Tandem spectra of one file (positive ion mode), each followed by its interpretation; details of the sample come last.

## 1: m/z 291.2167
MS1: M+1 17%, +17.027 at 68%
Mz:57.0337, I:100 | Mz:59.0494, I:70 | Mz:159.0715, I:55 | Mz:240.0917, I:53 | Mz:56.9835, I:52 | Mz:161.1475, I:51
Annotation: Tentative composition C15H31O5+. Some main peaks are unassigned, so the spectrum may be mixed. Elutes at 293 s. Energy setting: 35.

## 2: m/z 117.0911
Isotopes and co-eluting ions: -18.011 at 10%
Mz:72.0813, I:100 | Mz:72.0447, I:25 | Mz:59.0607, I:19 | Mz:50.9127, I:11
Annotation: Tentative composition C6H13O2+. Possibly formed in the source. Some main peaks are unassigned, so the spectrum may be mixed. Elutes at 291 s. Energy setting: 35.

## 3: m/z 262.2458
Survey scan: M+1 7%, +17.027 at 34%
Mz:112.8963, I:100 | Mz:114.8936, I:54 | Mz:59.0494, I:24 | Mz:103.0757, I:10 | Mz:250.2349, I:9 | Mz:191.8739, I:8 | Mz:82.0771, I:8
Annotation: The ion is C15H33O3+. What was isolated is the M+1 isotope of that ion. Elutes at 289 s. Energy setting: 35.

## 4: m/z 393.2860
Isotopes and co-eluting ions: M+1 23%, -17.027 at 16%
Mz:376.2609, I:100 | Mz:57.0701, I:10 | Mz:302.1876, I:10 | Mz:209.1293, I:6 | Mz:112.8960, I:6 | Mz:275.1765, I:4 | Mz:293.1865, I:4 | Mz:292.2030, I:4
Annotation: Tentatively CC(C)(C)C(=O)Nc1cc(NC(=O)C(C)(C)C)cc(NC(=O)C(C)(C)C)c1 or a related isomer (C21H33N3O3, [M+NH4]+). (p = 0.51). Elutes at 294 s. Energy setting: 35.
Peak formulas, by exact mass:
m/z 376.2609 C21H34N3O3+ loss of NH3
m/z 209.1293 C11H17N2O2+ loss of C10H20N2O
m/z 57.0701 C4H9+
Chance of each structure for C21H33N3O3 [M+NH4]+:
CC(C)(C)C(=O)Nc1cc(NC(=O)C(C)(C)C)cc(NC(=O)C(C)(C)C)c1 36%
not listed 64%

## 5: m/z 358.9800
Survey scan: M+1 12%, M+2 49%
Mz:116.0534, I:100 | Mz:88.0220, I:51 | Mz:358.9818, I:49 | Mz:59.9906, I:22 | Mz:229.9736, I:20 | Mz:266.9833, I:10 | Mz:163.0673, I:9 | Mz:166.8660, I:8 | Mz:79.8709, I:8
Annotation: Reads as aluminium adduct ion (AlC15H8O7S+). (p = 0.62). Elutes at 291 s. Energy setting: 35.

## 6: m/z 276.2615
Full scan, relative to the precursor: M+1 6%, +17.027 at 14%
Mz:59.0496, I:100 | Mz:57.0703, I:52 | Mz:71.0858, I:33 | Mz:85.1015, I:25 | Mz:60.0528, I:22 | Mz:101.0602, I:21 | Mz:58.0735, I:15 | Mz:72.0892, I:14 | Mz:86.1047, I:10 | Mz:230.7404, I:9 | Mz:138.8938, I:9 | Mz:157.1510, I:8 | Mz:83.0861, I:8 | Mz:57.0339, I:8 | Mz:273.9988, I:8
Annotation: C16H35O3+; most likely C16H34O3 as [M+H]+. No structure assigned. What was isolated is the M+1 isotope of that ion. (p = 0.92). Elutes at 292 s. Energy setting: 35.

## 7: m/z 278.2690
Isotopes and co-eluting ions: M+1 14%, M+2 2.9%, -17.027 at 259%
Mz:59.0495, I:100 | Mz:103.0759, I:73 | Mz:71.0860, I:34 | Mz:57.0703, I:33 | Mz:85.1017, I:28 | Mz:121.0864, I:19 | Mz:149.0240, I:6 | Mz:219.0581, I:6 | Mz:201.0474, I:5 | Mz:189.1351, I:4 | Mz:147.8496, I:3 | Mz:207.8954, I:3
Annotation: Tentatively 1-[2-(2-methoxyethoxy)ethoxy]decane, CCCCCCCCCCOCCOCCOC or a related isomer (C15H32O3, [M+NH4]+). (p = 0.52). Elutes at 292 s. Energy setting: 35.
Peak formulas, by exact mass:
m/z 121.0864 C5H13O3+ loss of C10H23N
m/z 103.0759 C5H11O2+ loss of C10H25NO
m/z 85.1017 C6H13+ loss of C9H23NO3
m/z 71.0860 C5H11+
m/z 59.0495 C3H7O+
m/z 57.0703 C4H9+
Chance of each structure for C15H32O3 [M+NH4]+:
1-[2-(2-methoxyethoxy)ethoxy]decane, CCCCCCCCCCOCCOCCOC 52%
2-(1-decoxypropan-2-yloxy)ethanol, CCCCCCCCCCOCC(C)OCCO 4%
not listed 44%

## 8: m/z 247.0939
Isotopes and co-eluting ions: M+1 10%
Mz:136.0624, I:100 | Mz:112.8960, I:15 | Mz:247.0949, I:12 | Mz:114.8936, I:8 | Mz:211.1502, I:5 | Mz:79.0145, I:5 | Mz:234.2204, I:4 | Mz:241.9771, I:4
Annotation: No annotation. Elutes at 289 s. Energy setting: 35.

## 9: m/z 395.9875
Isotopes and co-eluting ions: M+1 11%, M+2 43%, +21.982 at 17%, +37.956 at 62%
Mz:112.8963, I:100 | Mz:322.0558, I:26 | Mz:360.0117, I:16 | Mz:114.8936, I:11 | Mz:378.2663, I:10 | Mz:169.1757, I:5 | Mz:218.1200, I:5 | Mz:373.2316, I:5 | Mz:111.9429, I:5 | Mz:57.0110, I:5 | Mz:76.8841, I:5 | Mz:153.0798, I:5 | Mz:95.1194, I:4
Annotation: Reads as inorganic or metal-containing ion. This scan alone may not settle the call. (p = 0.78). Elutes at 291 s. Energy setting: 35.

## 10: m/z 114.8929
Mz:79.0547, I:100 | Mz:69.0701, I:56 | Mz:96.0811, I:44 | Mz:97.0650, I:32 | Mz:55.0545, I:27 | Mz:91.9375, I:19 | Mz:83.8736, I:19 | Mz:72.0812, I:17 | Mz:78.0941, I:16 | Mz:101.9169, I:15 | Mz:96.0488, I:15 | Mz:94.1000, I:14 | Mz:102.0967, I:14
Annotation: No confident match or formula. The spectrum may be mixed. Elutes at 294 s. Energy setting: 35.

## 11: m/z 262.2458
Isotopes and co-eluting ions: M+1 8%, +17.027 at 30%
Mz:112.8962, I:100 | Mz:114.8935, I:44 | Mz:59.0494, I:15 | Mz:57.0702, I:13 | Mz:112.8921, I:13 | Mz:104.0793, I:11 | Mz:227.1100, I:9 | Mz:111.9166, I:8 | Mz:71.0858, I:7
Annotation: The ion is C15H33O3+. What was isolated is the M+1 isotope of that ion. Elutes at 294 s. Energy setting: 35.

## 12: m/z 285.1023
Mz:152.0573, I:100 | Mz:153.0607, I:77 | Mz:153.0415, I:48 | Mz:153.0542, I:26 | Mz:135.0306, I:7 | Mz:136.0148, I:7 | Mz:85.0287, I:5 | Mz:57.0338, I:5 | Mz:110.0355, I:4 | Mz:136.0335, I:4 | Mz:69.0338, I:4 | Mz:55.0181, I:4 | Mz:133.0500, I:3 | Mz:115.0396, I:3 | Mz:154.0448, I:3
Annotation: C10H14N5O5+; most likely C10H13N5O5 as [M+H]+. No structure assigned. What was isolated is the M+1 isotope of that ion. (p = 0.93) The spectrum may be mixed. Elutes at 289 s. Energy setting: 35.

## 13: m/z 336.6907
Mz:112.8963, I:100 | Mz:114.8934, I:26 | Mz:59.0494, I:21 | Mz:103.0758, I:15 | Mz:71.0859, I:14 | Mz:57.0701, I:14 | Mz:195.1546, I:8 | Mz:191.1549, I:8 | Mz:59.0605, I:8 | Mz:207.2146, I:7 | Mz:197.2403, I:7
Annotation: Reads as inorganic or metal-containing ion. (p = 0.80) The spectrum may be mixed. Elutes at 291 s. Energy setting: 35.

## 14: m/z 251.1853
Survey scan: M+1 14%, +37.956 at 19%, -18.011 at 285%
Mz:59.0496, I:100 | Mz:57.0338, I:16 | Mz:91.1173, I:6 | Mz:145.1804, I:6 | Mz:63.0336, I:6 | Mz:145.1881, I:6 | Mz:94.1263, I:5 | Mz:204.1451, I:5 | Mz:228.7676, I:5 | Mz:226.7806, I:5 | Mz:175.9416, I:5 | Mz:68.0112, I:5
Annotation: C12H27O5+; most likely C12H26O5 as [M+H]+. No structure assigned. This scan alone may not settle the call. (p = 0.92). Elutes at 293 s. Energy setting: 35.
Peak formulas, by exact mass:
m/z 59.0496 C3H7O+ loss of C9H20O4
m/z 57.0338 C3H5O+ loss of C9H22O4
Chance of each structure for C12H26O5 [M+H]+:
Tetrapropylene glycol, CC(O)COC(C)COC(C)COC(C)CO 47%
CC(O)COC(C)COCC(C)OCC(C)O 5%
1-[2-[2-(2-hydroxypropoxy)propoxy]propoxy]propan-2-ol, CC(O)COCC(C)OCC(C)OCC(C)O 4%
CC(O)COCC(C)OC(C)COCC(C)O 4%
3-[3-[3-(3-hydroxypropoxy)propoxy]propoxy]propan-1-ol, OCCCOCCCOCCCOCCCO 4%
not listed 36%

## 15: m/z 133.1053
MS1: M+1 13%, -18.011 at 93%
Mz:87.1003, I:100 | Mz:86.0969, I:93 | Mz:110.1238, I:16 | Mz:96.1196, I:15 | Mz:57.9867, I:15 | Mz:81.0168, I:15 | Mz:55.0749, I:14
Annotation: The ion is C6H14NO2+. What was isolated is the M+1 isotope of that ion. Elutes at 291 s. Energy setting: 35.

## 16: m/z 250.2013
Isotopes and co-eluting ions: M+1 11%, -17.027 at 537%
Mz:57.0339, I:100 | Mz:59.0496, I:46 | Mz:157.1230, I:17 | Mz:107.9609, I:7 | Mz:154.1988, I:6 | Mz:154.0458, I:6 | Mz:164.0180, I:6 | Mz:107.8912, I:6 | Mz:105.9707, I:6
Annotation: Tentative composition C12H28NO4+. (p = 0.67). Elutes at 290 s. Energy setting: 35.
Peak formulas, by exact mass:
m/z 157.1230 C9H17O2+ loss of C3H11NO2
m/z 59.0496 C3H7O+ loss of C9H21NO3
m/z 57.0339 C3H5O+ loss of C9H23NO3
Chance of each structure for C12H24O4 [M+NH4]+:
C=CCOCC(C)OCC(C)OCC(C)O 31%
2-[2-(2-prop-2-enoxypropoxy)propoxy]propan-1-ol, C=CCOC(C)COC(C)COC(C)CO 5%
not listed 64%

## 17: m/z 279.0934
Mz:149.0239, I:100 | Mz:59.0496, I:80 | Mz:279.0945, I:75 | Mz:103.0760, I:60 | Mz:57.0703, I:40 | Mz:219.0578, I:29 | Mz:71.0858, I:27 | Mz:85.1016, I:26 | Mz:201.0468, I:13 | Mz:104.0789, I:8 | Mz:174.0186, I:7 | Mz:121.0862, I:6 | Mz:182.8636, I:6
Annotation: Tentative composition C18H16OP+. The spectrum may be mixed. Elutes at 291 s. Energy setting: 35.

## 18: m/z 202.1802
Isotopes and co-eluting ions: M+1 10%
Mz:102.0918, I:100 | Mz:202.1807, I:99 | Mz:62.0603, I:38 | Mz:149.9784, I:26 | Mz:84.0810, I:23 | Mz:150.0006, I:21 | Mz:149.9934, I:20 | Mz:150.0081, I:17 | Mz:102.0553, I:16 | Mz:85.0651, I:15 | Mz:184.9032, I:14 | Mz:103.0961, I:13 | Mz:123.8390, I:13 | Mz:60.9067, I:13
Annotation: [M+H]+ of C11H23NO2, probably 4-Hydroxy-1-(2-hydroxyethyl)-2,2,6,6-tetramethylpiperidine, CC1(C)CC(O)CC(C)(C)N1CCO. (p = 0.81). Elutes at 293 s. Energy setting: 35.
Peak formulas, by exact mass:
m/z 202.1807 precursor
m/z 102.0918 C5H12NO+ loss of C6H12O
m/z 102.0553 C4H8NO2+ loss of C7H16
m/z 85.0651 C5H9O+ loss of C6H15NO
m/z 84.0810 C5H10N+ tetrahydropyridinium (piperidine type)
m/z 62.0603 C2H8NO+ loss of C9H16O
Chance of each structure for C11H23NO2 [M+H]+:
4-Hydroxy-1-(2-hydroxyethyl)-2,2,6,6-tetramethylpiperidine, CC1(C)CC(O)CC(C)(C)N1CCO 81%
not listed 19%

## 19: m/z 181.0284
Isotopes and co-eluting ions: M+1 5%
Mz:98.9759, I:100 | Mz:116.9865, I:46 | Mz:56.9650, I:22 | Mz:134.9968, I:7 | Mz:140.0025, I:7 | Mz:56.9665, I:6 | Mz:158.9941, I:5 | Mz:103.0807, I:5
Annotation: Reads as inorganic or metal-containing ion. (p = 0.80). Elutes at 291 s. Energy setting: 35.

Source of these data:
Species: Vibrio cholerae
Instrument: Thermo Fusion Orbitrap
Sample: strain: N16961 background; method: hilic pos; material: bacterial cells; sample source: Bacterial origin; factor: mutanat
Project: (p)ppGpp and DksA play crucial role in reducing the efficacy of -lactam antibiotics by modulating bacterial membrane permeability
